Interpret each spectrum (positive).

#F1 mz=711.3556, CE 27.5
mass=55.0551;height=0.03 [C4H7+]
mass=57.0343;height=0.02 [C3H5O+]
mass=61.0293;height=0.05 [C2H5O2+]
mass=67.0550;height=0.08 [C5H7+]
mass=69.0342;height=0.03 [C4H5O+]
mass=69.0708;height=0.02 [C5H9+]
mass=73.0292;height=0.03 [C3H5O2+]
mass=81.0342;height=0.05 [C5H5O+]
mass=81.0706;height=0.06 [C6H9+]
mass=83.0498;height=0.02 [C5H7O+]
mass=85.0291;height=0.04 [C4H5O2+]
mass=91.0397;height=0.02 [C3H7O3+]
mass=91.0548;height=0.06 [C7H7+]
mass=93.0705;height=0.07 [C7H9+]
mass=95.0497;height=0.02 [C6H7O+]
mass=95.0860;height=0.03 [C7H11+]
mass=97.0291;height=0.04 [C5H5O2+]
mass=105.0702;height=0.04 [C8H9+]
mass=107.0858;height=0.03 [C8H11+]
mass=109.1014;height=0.03 [C8H13+]
mass=119.0859;height=0.03 [C9H11+]
mass=121.1015;height=0.03 [C9H13+]
mass=243.0837;height=0.03 [C9H16NaO6+]
mass=443.1895;height=0.04 [C19H32NaO10+]
mass=465.2100;height=0.10 [C22H34NaO9+]
mass=487.2151;height=0.04 [C21H36NaO11+]
mass=667.3289;height=0.02
mass=711.3572;height=1.00 [precursor]
ID: C34H56NaO14+; most likely C34H56O14 as [M+Na]+. No structure assigned. Estimated probability 0.75.

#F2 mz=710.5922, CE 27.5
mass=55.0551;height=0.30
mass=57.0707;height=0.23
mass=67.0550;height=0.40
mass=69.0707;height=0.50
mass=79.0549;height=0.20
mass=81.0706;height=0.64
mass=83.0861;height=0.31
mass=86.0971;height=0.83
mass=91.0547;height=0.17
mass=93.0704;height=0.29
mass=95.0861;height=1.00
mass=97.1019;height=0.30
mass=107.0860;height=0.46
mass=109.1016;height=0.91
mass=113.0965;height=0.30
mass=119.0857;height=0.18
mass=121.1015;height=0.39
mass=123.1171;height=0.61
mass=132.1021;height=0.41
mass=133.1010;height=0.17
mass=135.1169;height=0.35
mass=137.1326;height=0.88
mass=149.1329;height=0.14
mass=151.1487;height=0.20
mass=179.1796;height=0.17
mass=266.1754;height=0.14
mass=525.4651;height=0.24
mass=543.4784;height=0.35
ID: Tentative formulas, best first: C42H80NO7+ 0.66. Top candidate: [M+H]+ of C42H79NO7. Under C42H80NO7+: fragment formulas: 266.1754 C15H24NO3+, 179.1796 C13H23+, 151.1487 C11H19+, 149.1329 C11H17+, 137.1326 C10H17+, 135.1169 C10H15+, 133.1010 C10H13+, 132.1021 C6H14NO2+, 123.1171 C9H15+, 121.1015 C9H13+, 119.0857 C9H11+, 113.0965 C7H13O+, 109.1016 C8H13+, 107.0860 C8H11+, 97.1019 C7H13+, 95.0861 C7H11+, 93.0704 C7H9+, 91.0547 C7H7+, 86.0971 C5H12N+, 83.0861 C6H11+, 81.0706 C6H9+, 79.0549 C6H7+, 69.0707 C5H9+, 67.0550 C5H7+, 57.0707 C4H9+, 55.0551 C4H7+.

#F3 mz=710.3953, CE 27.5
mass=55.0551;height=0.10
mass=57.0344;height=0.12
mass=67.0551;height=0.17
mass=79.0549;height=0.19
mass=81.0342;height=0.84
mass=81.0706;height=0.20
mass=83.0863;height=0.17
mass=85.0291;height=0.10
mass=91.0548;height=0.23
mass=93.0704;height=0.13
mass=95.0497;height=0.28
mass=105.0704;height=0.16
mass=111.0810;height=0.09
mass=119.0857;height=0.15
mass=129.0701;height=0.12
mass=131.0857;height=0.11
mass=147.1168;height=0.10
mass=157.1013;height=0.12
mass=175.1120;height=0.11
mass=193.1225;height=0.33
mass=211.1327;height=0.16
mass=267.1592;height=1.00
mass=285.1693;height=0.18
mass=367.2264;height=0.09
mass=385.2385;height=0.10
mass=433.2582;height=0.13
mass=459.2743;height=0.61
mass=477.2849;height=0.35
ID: By mass alone: 157.1013 C12H13+, 147.1168 C11H15+, 131.0857 C10H11+, 129.0701 C10H9+, 119.0857 C9H11+, 111.0810 C7H11O+, 105.0704 C8H9+, 95.0497 C6H7O+, 93.0704 C7H9+, 91.0548 C7H7+. Possible markers: 91.0548 (benzyl or tropylium).

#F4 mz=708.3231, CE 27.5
mass=53.0394;height=0.14 [C4H5+]
mass=55.0552;height=1.00 [C4H7+]
mass=67.0551;height=0.19 [C5H7+]
mass=69.0286;height=0.59
mass=69.0343;height=0.31 [C4H5O+]
mass=71.0500;height=0.20 [C4H7O+]
mass=79.0549;height=0.14 [C6H7+]
mass=81.0708;height=0.21 [C6H9+]
mass=83.0499;height=1.00 [C5H7O+]
mass=85.0293;height=0.14 [C4H5O2+]
mass=105.0706;height=0.16 [C8H9+]
mass=123.0808;height=0.20 [C8H11O+]
mass=137.0596;height=0.19 [C8H9O2+]
mass=155.0856;height=0.15 [C12H11+]
mass=171.0809;height=0.15 [C12H11O+]
mass=193.1012;height=0.18 [C15H13+]
mass=221.0966;height=0.17 [C16H13O+]
mass=263.1431;height=0.15 [C19H19O+]
mass=351.1598;height=0.16 [C22H23O4+]
mass=417.1682;height=0.26
mass=435.1805;height=0.80
mass=451.2121;height=0.15 [C27H31O6+]
mass=453.1906;height=0.92 [C26H29O7+]
mass=459.1800;height=0.15
mass=471.2015;height=0.16 [C26H31O8+]
mass=477.1910;height=0.34
mass=495.2015;height=0.83
mass=513.2115;height=0.60 [C28H33O9+]
ID: C35H50NO14+; most likely C35H46O14 as [M+NH4]+. No structure assigned. Estimated probability 0.81.

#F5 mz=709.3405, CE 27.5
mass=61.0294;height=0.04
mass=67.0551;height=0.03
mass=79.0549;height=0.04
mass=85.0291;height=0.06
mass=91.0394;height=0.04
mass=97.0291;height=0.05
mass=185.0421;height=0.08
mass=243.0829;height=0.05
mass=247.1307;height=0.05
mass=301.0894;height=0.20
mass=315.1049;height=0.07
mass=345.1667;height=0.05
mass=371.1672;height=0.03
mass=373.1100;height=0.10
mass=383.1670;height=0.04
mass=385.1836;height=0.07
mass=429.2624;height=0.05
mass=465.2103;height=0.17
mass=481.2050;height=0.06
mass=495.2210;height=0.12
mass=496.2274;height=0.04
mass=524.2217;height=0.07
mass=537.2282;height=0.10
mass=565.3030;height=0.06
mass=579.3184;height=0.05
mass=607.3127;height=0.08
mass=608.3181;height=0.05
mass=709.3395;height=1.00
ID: By mass alone: 97.0291 C5H5O2+, 91.0394 C3H7O3+, 85.0291 C4H5O2+.

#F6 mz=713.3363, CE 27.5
mass=61.0293;height=0.05 [C2H5O2+]
mass=73.0292;height=0.04 [C3H5O2+]
mass=81.0342;height=0.03 [C5H5O+]
mass=85.0291;height=0.06 [C4H5O2+]
mass=91.0396;height=0.04 [C3H7O3+]
mass=97.0288;height=0.04 [C5H5O2+]
mass=185.0421;height=0.07 [C6H10NaO5+]
mass=201.0375;height=0.03 [C6H10NaO6+]
mass=243.0841;height=0.05 [C9H16NaO6+]
mass=251.1257;height=0.05 [C12H20NaO4+]
mass=301.0896;height=0.18 [C11H18NaO8+]
mass=315.1048;height=0.04 [C12H20NaO8+]
mass=349.1623;height=0.05 [C17H26NaO6+]
mass=373.1108;height=0.07 [C14H22NaO10+]
mass=383.1668;height=0.03
mass=385.1833;height=0.11 [C17H30NaO8+]
mass=395.1672;height=0.04 [C18H28NaO8+]
mass=433.2552;height=0.04
mass=443.1884;height=0.06 [C19H32NaO10+]
mass=469.2048;height=0.18 [C21H34NaO10+]
mass=485.1977;height=0.06
mass=499.2141;height=0.04
mass=528.2171;height=0.07 [C23H37NaO12+•]
mass=541.2256;height=0.11 [C24H38NaO12+]
mass=611.3038;height=0.07 [C29H48NaO12+]
mass=612.3112;height=0.06 [C29H49NaO12+•]
mass=695.3221;height=0.04
mass=713.3340;height=1.00 [precursor]
ID: Tentative composition C33H54NaO15+. Estimated probability 0.63.

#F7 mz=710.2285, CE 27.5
mass=89.0391;height=0.04 [C7H5+]
mass=91.0548;height=0.09 [C7H7+]
mass=117.0338;height=0.06 [C8H5O+]
mass=119.0494;height=0.22 [C8H7O+]
mass=135.0441;height=0.11 [C8H7O2+]
mass=145.0285;height=0.08 [C9H5O2+]
mass=147.0440;height=1.00 [C9H7O2+]
mass=148.0474;height=0.03
mass=163.0389;height=0.63 [C9H7O3+]
mass=483.1284;height=0.06 [C25H23O10+]
ID: C32H40NO17+; most likely C32H36O17 as [M+NH4]+. No structure assigned. Estimated probability 0.74.

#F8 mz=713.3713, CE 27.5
mass=57.0344;height=0.02 [C3H5O+]
mass=61.0293;height=0.05 [C2H5O2+]
mass=67.0551;height=0.05 [C5H7+]
mass=69.0103;height=0.03
mass=69.0343;height=0.03 [C4H5O+]
mass=71.0499;height=0.04 [C4H7O+]
mass=73.0292;height=0.03 [C3H5O2+]
mass=79.0549;height=0.03 [C6H7+]
mass=81.0341;height=0.04 [C5H5O+]
mass=81.0706;height=0.05 [C6H9+]
mass=83.0864;height=0.01 [C6H11+]
mass=85.0291;height=0.05 [C4H5O2+]
mass=91.0396;height=0.03 [C3H7O3+]
mass=91.0547;height=0.04 [C7H7+]
mass=93.0705;height=0.03 [C7H9+]
mass=95.0862;height=0.02 [C7H11+]
mass=97.0290;height=0.04 [C5H5O2+]
mass=101.0237;height=0.02 [C4H5O3+]
mass=105.0703;height=0.03 [C8H9+]
mass=123.1170;height=0.02 [C9H15+]
mass=127.0395;height=0.01 [C6H7O3+]
mass=133.1011;height=0.03 [C10H13+]
mass=151.1124;height=0.01 [C10H15O+]
mass=243.0832;height=0.02
mass=469.2039;height=0.05 [C21H34NaO10+]
mass=485.2359;height=0.08 [C22H38NaO10+]
mass=641.3110;height=0.03
mass=713.3720;height=1.00 [precursor]
ID: C34H58NaO14+; most likely C34H58O14 as [M+Na]+. No structure assigned. Estimated probability 0.75.

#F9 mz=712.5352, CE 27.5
mass=55.0550;height=0.07 [C4H7+]
mass=67.0551;height=0.18 [C5H7+]
mass=69.0707;height=0.08 [C5H9+]
mass=79.0549;height=0.17 [C6H7+]
mass=81.0706;height=0.20 [C6H9+]
mass=82.0659;height=0.07 [C5H8N+]
mass=91.0548;height=0.23 [C7H7+]
mass=93.0703;height=0.18 [C7H9+]
mass=94.0656;height=0.22 [C6H8N+]
mass=95.0860;height=0.17 [C7H11+]
mass=105.0704;height=0.12 [C8H9+]
mass=107.0859;height=0.10 [C8H11+]
mass=108.0810;height=0.08 [C7H10N+]
mass=109.1016;height=0.07 [C8H13+]
mass=117.0700;height=0.06 [C9H9+]
mass=119.0859;height=0.13 [C9H11+]
mass=131.0851;height=0.09 [C10H11+]
mass=133.1012;height=0.07 [C10H13+]
mass=134.0963;height=0.07 [C9H12N+]
mass=231.2105;height=0.10 [C17H27+]
mass=243.2106;height=0.08 [C18H27+]
mass=248.2370;height=0.09 [C17H30N+]
mass=260.2373;height=1.00 [C18H30N+]
mass=278.2482;height=0.11 [C18H32NO+]
mass=514.4605;height=0.14
mass=532.4724;height=0.19 [C34H62NO3+]
mass=597.4861;height=0.20
mass=600.5073;height=0.07
ID: A weak lead: HexCer 34:3;O3, C40H73NO9, [M+H]+. Estimated probability 0.68.

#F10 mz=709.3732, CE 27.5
mass=53.0395;height=0.08 [C4H5+]
mass=67.0551;height=0.04
mass=81.0706;height=0.05 [C6H9+]
mass=93.0705;height=0.04
mass=95.0497;height=0.09 [C6H7O+]
mass=95.0860;height=0.04
mass=105.0339;height=1.00 [C7H5O+]
mass=107.0860;height=0.03
mass=109.1014;height=0.04 [C8H13+]
mass=121.1015;height=0.04
mass=145.1014;height=0.04
mass=201.1640;height=0.07 [C15H21+]
mass=219.1744;height=0.07 [C15H23O+]
mass=691.3624;height=0.13 [C44H51O7+ (H2O lost)]
mass=709.3660;height=0.06
ID: Tentative composition C44H53O8+. Estimated probability 0.87.

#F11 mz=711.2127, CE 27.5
mass=57.0344;height=0.06 [C3H5O+]
mass=69.0343;height=0.04 [C4H5O+]
mass=71.0499;height=0.29 [C4H7O+]
mass=73.0291;height=0.03
mass=83.0498;height=0.08 [C5H7O+]
mass=85.0291;height=0.37 [C4H5O2+]
mass=97.0289;height=0.03
mass=111.0444;height=0.07 [C6H7O2+]
mass=121.0286;height=0.04 [C7H5O2+]
mass=129.0548;height=0.12 [C6H9O3+]
mass=147.0651;height=0.05 [C6H11O4+]
mass=153.0184;height=0.03
mass=287.0549;height=1.00 [C15H11O6+]
mass=288.0582;height=0.06
mass=299.0546;height=0.05 [C16H11O6+]
mass=329.0648;height=0.05
mass=353.0649;height=0.04
mass=383.0765;height=0.05 [C20H15O8+]
mass=419.0974;height=0.07 [C20H19O10+]
ID: C32H39O18+; most likely C32H38O18 as [M+H]+. No structure assigned. Estimated probability 0.97.
Ranked candidates for C32H38O18 [M+H]+: hermannioside B, CC1OC(Oc2cc(O)c3c(=O)c(OC4OCC(O)C(O)C4OC4OC(C)C(O)C(O)C4O)c(-c4ccc(O)cc4)oc3c2)C(O)C(O)C1O (14%); not listed (86%)

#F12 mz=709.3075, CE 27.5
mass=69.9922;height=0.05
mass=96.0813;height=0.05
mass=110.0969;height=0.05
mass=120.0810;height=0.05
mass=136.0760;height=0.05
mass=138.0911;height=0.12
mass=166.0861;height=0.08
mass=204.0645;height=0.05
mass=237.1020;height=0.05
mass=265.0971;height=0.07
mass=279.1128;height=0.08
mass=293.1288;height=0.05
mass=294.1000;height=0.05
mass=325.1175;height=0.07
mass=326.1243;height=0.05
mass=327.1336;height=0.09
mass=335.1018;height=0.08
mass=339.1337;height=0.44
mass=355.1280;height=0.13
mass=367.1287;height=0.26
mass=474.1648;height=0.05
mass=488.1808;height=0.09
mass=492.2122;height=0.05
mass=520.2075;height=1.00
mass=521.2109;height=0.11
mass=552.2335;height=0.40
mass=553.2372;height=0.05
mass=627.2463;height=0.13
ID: By mass alone: 138.0911 C8H12NO+, 120.0810 C8H10N+, 96.0813 C6H10N+.

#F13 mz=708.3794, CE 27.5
mass=55.0551;height=0.36 [C4H7+]
mass=57.0344;height=0.29 [C3H5O+]
mass=67.0551;height=0.48 [C5H7+]
mass=79.0549;height=0.43 [C6H7+]
mass=81.0342;height=0.91 [C5H5O+]
mass=81.0705;height=0.45 [C6H9+]
mass=83.0498;height=0.30 [C5H7O+]
mass=83.0862;height=0.35 [C6H11+]
mass=85.0290;height=0.28 [C4H5O2+]
mass=91.0548;height=0.54 [C7H7+]
mass=93.0705;height=0.30 [C7H9+]
mass=95.0497;height=0.44 [C6H7O+]
mass=97.1016;height=0.20 [C7H13+]
mass=105.0703;height=0.29 [C8H9+]
mass=107.0859;height=0.20 [C8H11+]
mass=119.0858;height=0.27 [C9H11+]
mass=125.0962;height=0.19 [C8H13O+]
mass=129.0549;height=0.33 [C6H9O3+]
mass=131.0857;height=0.19 [C10H11+]
mass=147.1169;height=0.20 [C11H15+]
mass=157.1015;height=0.19 [C12H13+]
mass=175.1120;height=0.24 [C12H15O+]
mass=193.1224;height=0.84 [C12H17O2+]
mass=211.1329;height=1.00 [C12H19O3+]
mass=267.1592;height=0.32 [C15H23O4+]
mass=285.1695;height=0.73 [C15H25O5+]
mass=301.1645;height=0.79 [C15H25O6+]
mass=511.2905;height=0.68 [C27H43O9+]
ID: C33H58NO15+; most likely C33H54O15 as [M+NH4]+. No structure assigned. Estimated probability 0.88.

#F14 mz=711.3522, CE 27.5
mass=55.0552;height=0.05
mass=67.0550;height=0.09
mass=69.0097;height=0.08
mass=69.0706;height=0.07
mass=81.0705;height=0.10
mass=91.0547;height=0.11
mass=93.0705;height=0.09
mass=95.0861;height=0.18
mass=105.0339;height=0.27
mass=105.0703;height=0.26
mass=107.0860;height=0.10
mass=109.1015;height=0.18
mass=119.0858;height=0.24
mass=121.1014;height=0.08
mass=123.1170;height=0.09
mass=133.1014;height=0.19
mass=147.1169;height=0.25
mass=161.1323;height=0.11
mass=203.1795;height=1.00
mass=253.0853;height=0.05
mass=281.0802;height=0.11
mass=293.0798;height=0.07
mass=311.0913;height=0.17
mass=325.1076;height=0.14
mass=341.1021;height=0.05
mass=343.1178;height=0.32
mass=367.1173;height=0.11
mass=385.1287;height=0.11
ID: By mass alone: 161.1323 C12H17+, 147.1169 C11H15+, 133.1014 C10H13+, 123.1170 C9H15+, 121.1014 C9H13+, 119.0858 C9H11+, 109.1015 C8H13+, 107.0860 C8H11+, 105.0703 C8H9+, 95.0861 C7H11+, 93.0705 C7H9+, 91.0547 C7H7+. Tentative formulas, best first: C43H51O9+ 0.42.

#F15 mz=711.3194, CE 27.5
mass=57.0344;height=0.26 [C3H5O+]
mass=61.0293;height=0.36 [C2H5O2+]
mass=67.0551;height=0.60 [C5H7+]
mass=73.0292;height=0.29 [C3H5O2+]
mass=81.0343;height=0.34 [C5H5O+]
mass=81.0707;height=0.40 [C6H9+]
mass=85.0291;height=0.38 [C4H5O2+]
mass=91.0396;height=0.27 [C3H7O3+]
mass=91.0547;height=0.40 [C7H7+]
mass=93.0705;height=0.39 [C7H9+]
mass=95.0861;height=0.28 [C7H11+]
mass=97.0289;height=0.40 [C5H5O2+]
mass=185.0422;height=0.32 [C6H10NaO5+]
mass=243.0842;height=0.46 [C9H16NaO6+]
mass=249.1100;height=1.00 [C12H18NaO4+]
mass=301.0898;height=0.86 [C11H18NaO8+]
mass=347.1462;height=0.46 [C17H24NaO6+]
mass=373.1109;height=0.48 [C14H22NaO10+]
mass=383.1690;height=0.32 [C17H28NaO8+]
mass=385.1838;height=0.47 [C17H30NaO8+]
mass=393.1517;height=0.46 [C18H26NaO8+]
mass=443.1890;height=0.53 [C19H32NaO10+]
mass=465.2092;height=0.32 [C22H34NaO9+]
mass=467.1888;height=0.97 [C21H32NaO10+]
mass=526.2029;height=0.55 [C23H35NaO12+•]
mass=539.2087;height=0.63
mass=609.2897;height=0.47
mass=610.2960;height=0.63 [C29H47NaO12+•]
ID: C33H52NaO15+; most likely C33H52O15 as [M+Na]+. No structure assigned. Estimated probability 0.77.

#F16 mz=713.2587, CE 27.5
mass=89.0392;height=0.11 [C7H5+]
mass=117.0338;height=0.27 [C8H5O+]
mass=145.0285;height=0.57 [C9H5O2+]
mass=149.0598;height=0.11 [C9H9O2+]
mass=151.0391;height=0.05 [C8H7O3+]
mass=161.0597;height=0.03
mass=177.0547;height=1.00 [C10H9O3+]
mass=178.0581;height=0.04
mass=283.0962;height=0.04 [C17H15O4+]
mass=311.0917;height=0.08 [C18H15O5+]
mass=325.1432;height=0.03
mass=343.1545;height=0.06 [C20H23O5+]
mass=353.1013;height=0.05
ID: [M+H]+ of C40H40O12; a weak lead is Boehmenan, COc1cc(C=CC(=O)OCCCc2cc(OC)c3c(c2)C(COC(=O)C=Cc2ccc(O)c(OC)c2)C(c2ccc(O)c(OC)c2)O3)ccc1O or something close to it. Estimated probability 0.51.
Ranked candidates: COc1cc(C=CC(=O)OCCCc2ccc(OC)c3c2C(COC(=O)C=Cc2ccc(O)c(OC)c2)C(c2ccc(O)c(OC)c2)O3)ccc1O as [M+H]+ (15%); Boehmenan, COc1cc(C=CC(=O)OCCCc2cc(OC)c3c(c2)C(COC(=O)C=Cc2ccc(O)c(OC)c2)C(c2ccc(O)c(OC)c2)O3)ccc1O as [M+H]+ (13%); Erythro-carolignan E, COc1cc(C=CC(=O)OCCCc2ccc(OC(COC(=O)C=Cc3ccc(O)c(OC)c3)C(O)c3ccc(O)c(OC)c3)c(OC)c2)ccc1O as [M+H-H2O]+ (4%); not listed (68%)

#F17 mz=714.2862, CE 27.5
mass=120.0811;height=0.08 [C8H10N+]
mass=122.0602;height=0.09 [C7H8NO+]
mass=136.0756;height=0.11 [C8H10NO+]
mass=138.0915;height=0.11 [C8H12NO+]
mass=166.0863;height=0.23 [C9H12NO2+]
mass=237.1024;height=0.14 [C15H13N2O+]
mass=249.1025;height=0.11 [C16H13N2O+]
mass=251.1180;height=0.12 [C16H15N2O+]
mass=253.0975;height=0.08 [C15H13N2O2+]
mass=263.1185;height=0.10 [C17H15N2O+]
mass=265.0973;height=0.16 [C16H13N2O2+]
mass=267.1128;height=0.11 [C16H15N2O2+]
mass=279.1125;height=0.21 [C17H15N2O2+]
mass=289.0971;height=0.15 [C18H13N2O2+]
mass=293.0927;height=0.09 [C17H13N2O3+]
mass=311.1035;height=0.09 [C17H15N2O4+]
mass=335.1023;height=0.22 [C19H15N2O4+]
mass=339.1339;height=0.61 [C19H19N2O4+]
mass=353.1129;height=0.15 [C19H17N2O5+]
mass=354.1200;height=0.08 [C16H20NO8+]
mass=355.1282;height=0.19
mass=367.1289;height=0.51 [C20H19N2O5+]
mass=488.1813;height=0.35 [C27H26N3O6+]
mass=506.1923;height=0.21 [C27H28N3O7+]
mass=520.2076;height=0.39 [C28H30N3O7+]
mass=650.2336;height=0.16 [C33H36N3O11+ (C2H8O2 lost)]
mass=682.2604;height=1.00 [C34H40N3O12+ (CH4O lost)]
mass=683.2641;height=0.15
ID: C35H44N3O13+; most likely C35H43N3O13 as [M+H]+. No structure assigned. Estimated probability 0.81.

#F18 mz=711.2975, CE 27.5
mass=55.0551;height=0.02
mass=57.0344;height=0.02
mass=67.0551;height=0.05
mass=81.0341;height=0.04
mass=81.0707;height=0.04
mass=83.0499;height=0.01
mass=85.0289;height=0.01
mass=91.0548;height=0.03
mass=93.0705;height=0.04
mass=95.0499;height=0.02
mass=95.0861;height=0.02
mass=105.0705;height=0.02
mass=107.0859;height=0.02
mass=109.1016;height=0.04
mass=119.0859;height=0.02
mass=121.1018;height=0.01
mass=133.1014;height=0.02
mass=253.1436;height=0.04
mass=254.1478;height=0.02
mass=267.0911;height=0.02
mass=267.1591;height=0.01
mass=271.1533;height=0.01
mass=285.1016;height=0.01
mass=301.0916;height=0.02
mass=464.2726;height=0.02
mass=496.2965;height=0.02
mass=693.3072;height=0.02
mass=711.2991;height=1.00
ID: By mass alone: 133.1014 C10H13+, 121.1018 C9H13+, 119.0859 C9H11+, 109.1016 C8H13+, 107.0859 C8H11+, 105.0705 C8H9+, 95.0861 C7H11+, 93.0705 C7H9+, 91.0548 C7H7+, 85.0289 C4H5O2+, 81.0341 C5H5O+. Possible markers: 91.0548 (benzyl or tropylium).

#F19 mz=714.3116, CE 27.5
mass=103.0547;height=0.33 [C8H7+]
mass=131.0493;height=1.00 [C9H7O+]
mass=132.0526;height=0.04
mass=323.1275;height=0.04
mass=355.1540;height=0.08 [C21H23O5+]
mass=387.1800;height=0.29 [C22H27O6+]
mass=517.2217;height=0.08 [C31H33O7+]
ID: C37H48NO13+; most likely C37H44O13 as [M+NH4]+. No structure assigned. Estimated probability 0.81.
Ranked candidates for C37H44O13 [M+NH4]+: Taxagifine, C=C1C(OC(=O)C=Cc2ccccc2)CC(OC(C)=O)C2(C)C(OC(C)=O)C(OC(C)=O)C3(O)C4(C)OCC3(C)C(CC4=O)C(OC(C)=O)C12 (29%); COC(=O)C1(O)OCC23C(OC(=O)C=Cc4ccccc4)CC(O)C4(C)COC(C42)C2OC4(C)C5CC(OC6OC=CC65O)C4(OC)C2(C)C13 (7%); COC(=O)C1(OC)OCC23C(OC(=O)C=Cc4ccccc4)CC(O)C4(C)COC(C42)C2OC4(C)C5CC(OC6OC=CC65O)C4(O)C2(C)C13 (5%); not listed (59%)

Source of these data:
Organism listed for the study: Schisandra chinensis
MS platform: Q Exactive
Dataset: Reference metabolome of Schisandra chinensis, several tissues, redundant spectra removed
